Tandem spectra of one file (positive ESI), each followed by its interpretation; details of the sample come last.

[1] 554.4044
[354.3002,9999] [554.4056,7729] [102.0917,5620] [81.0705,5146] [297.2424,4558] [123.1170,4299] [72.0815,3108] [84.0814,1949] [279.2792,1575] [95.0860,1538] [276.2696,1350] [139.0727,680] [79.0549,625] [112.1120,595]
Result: Formula candidates: C31H56NO7+, score 0.74. Under C31H56NO7+: fragments: 354.3002 C21H40NO3+, 297.2424 C18H33O3+, 276.2696 C19H34N+, 123.1170 C9H15+, 112.1120 C7H14N+, 102.0917 C5H12NO+, 95.0860 C7H11+, 84.0814 C5H10N+, 81.0705 C6H9+, 79.0549 C6H7+, 72.0815 C4H10N+. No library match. It comes off at 9.9 min.

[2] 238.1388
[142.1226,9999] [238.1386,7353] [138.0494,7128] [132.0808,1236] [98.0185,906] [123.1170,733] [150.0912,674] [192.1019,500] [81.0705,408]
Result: Small ions: 132.0808 C9H10N+, 123.1170 C9H15+. No confident formula. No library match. It comes off at 10.0 min.

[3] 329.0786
[177.0546,9999](C10H9O3+) [207.0651,8329](C11H11O4+) [235.0600,7211](C12H11O5+ (loss of C3H7ClO)) [311.0677,5170](C15H16ClO5+ (loss of H2O)) [205.0495,4865](C11H9O4+) [257.0807,3816](C15H13O4+ (loss of H5ClO2)) [233.0807,3628](C13H13O4+ (loss of C2H5ClO2)) [191.0339,3503](C10H7O4+) [293.0572,2973](C15H14ClO4+ (loss of 2 H2O)) [267.0417,2922](C13H12ClO4+ (loss of C2H6O2)) [329.0774,2656](precursor) [219.0650,2159](C12H11O4+) [229.0859,1776](C14H13O3+ (loss of CH5ClO3)) [77.0159,1346](C3H6Cl+)
Result: Tentatively Peyroisocoumarin A, COc1cc(O)c2c(=O)oc(CC(O)C(Cl)C(C)O)cc2c1 or a related isomer (C15H17ClO6, [M+H]+). Likely class: Isocoumarins and derivatives. Estimated probability 0.52. It comes off at 10.1 min.
Ranked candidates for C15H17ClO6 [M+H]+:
- Peyroisocoumarin A, COc1cc(O)c2c(=O)oc(CC(O)C(Cl)C(C)O)cc2c1, p=0.41
- COc1cc(O)c2c(=O)oc(CC(O)CC(O)CCl)cc2c1 (in silico), p=0.03
- other, p=0.56

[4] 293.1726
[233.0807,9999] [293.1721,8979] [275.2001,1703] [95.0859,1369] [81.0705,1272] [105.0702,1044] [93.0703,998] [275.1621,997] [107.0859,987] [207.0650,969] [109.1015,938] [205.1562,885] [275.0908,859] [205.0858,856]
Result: Tentative composition C15H26NaO4+. This scan alone may not settle the call. It comes off at 10.1 min.

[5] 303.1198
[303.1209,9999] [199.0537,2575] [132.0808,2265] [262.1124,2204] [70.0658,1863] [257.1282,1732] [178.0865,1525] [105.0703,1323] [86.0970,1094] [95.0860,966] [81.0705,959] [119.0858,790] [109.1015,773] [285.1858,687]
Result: Small ions: 132.0808 C9H10N+, 119.0858 C9H11+, 109.1015 C8H13+, 105.0703 C8H9+, 95.0860 C7H11+, 86.0970 C5H12N+, 81.0705 C6H9+, 70.0658 C4H8N+. No confident formula. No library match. It comes off at 10.1 min.

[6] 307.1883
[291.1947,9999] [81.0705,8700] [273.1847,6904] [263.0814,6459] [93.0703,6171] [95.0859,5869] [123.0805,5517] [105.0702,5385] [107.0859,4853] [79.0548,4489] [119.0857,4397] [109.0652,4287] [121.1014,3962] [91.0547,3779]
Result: Small ions: 123.0805 C8H11O+, 121.1014 C9H13+, 109.0652 C7H9O+, 107.0859 C8H11+, 105.0702 C8H9+, 95.0859 C7H11+, 93.0703 C7H9+, 91.0547 C7H7+, 81.0705 C6H9+, 79.0548 C6H7+. No confident formula. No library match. It comes off at 10.1 min.

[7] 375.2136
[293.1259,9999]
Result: Tentative composition C20H32NaO5+. This scan alone may not settle the call. Much of the strong signal is not assigned to this ion. It comes off at 9.9 min.

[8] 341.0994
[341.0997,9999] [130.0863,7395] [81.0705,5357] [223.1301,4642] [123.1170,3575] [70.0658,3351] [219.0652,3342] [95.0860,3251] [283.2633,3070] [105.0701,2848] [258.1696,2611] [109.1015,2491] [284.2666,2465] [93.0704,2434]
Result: Small ions: 130.0863 C6H12NO2+, 123.1170 C9H15+, 109.1015 C8H13+, 105.0701 C8H9+, 95.0860 C7H11+, 93.0704 C7H9+, 81.0705 C6H9+, 70.0658 C4H8N+. No confident formula. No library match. It comes off at 10.1 min.

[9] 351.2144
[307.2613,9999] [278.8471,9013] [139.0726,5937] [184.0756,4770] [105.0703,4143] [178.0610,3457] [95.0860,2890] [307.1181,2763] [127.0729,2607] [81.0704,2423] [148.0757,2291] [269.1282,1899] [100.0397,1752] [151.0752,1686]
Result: Small ions: 148.0757 C9H10NO+, 105.0703 C8H9+, 100.0397 C4H6NO2+, 95.0860 C7H11+, 81.0704 C6H9+. No confident formula. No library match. It comes off at 10.0 min.

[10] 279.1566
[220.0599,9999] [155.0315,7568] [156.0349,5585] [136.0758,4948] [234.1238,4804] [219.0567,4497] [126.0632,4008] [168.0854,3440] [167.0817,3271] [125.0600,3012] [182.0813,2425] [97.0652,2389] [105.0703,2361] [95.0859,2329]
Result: Small ions: 125.0600 C7H9O2+, 97.0652 C6H9O+, 95.0859 C7H11+. No confident formula. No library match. It comes off at 9.9 min.

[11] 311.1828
[311.1828,9999](precursor) [177.0546,2065] [275.2004,1042] [293.2109,904] [207.0650,901] [81.0705,783](C6H9+) [205.0495,780] [95.0860,716](C7H11+) [107.0859,699](C8H11+) [93.0703,656](C7H9+) [105.0702,617](C8H9+) [133.1012,572](C10H13+) [121.1013,530](C9H13+) [91.0547,505](C7H7+)
Result: Tentative composition C15H28NaO5+. Another ion of the same compound would help confirm this. Estimated probability 0.61. It comes off at 10.0 min.

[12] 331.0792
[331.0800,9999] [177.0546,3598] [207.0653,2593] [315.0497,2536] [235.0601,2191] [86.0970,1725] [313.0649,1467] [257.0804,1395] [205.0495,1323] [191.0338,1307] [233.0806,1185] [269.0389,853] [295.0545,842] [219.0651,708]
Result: Mass differences fit C2H2O3 to 257.0804. Small ions: 86.0970 C5H12N+. No confident formula. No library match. It comes off at 10.0 min.

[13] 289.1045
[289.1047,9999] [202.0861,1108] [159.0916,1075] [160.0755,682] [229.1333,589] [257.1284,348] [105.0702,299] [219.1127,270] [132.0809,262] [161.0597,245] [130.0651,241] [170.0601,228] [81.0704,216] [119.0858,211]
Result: Small ions: 159.0916 C10H11N2+, 132.0809 C9H10N+, 130.0651 C9H8N+, 119.0858 C9H11+, 105.0702 C8H9+, 81.0704 C6H9+. Formula candidates: C12H13N6O3+, score 0.40. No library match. It comes off at 10.1 min.

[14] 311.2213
[185.0921,9999] [275.2004,7043](C18H27O2+ (loss of 2 H2O)) [81.0705,4773](C6H9+) [168.0655,4421] [109.1015,4113](C8H13+) [133.1012,4074](C10H13+) [293.2093,3960] [105.0702,3837](C8H9+) [311.2182,3743] [107.0858,3543](C8H11+) [93.0704,3339](C7H9+) [95.0860,3139](C7H11+) [177.0546,3032] [121.1013,2535](C9H13+)
Result: The ion is C18H31O4+. Estimated probability 1.00. It comes off at 10.1 min.

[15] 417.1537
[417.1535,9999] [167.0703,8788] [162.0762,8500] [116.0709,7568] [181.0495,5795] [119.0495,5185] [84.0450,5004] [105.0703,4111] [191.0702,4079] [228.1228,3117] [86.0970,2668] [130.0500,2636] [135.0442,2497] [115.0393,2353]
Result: Small ions: 130.0500 C5H8NO3+, 116.0709 C5H10NO2+, 115.0393 C5H7O3+, 105.0703 C8H9+, 86.0970 C5H12N+, 84.0450 C4H6NO+. No confident formula. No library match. It comes off at 9.9 min.

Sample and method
Organism listed for the study: Streptomyces
Mass spectrometer: Q Exactive
Extract: methanol
Dataset: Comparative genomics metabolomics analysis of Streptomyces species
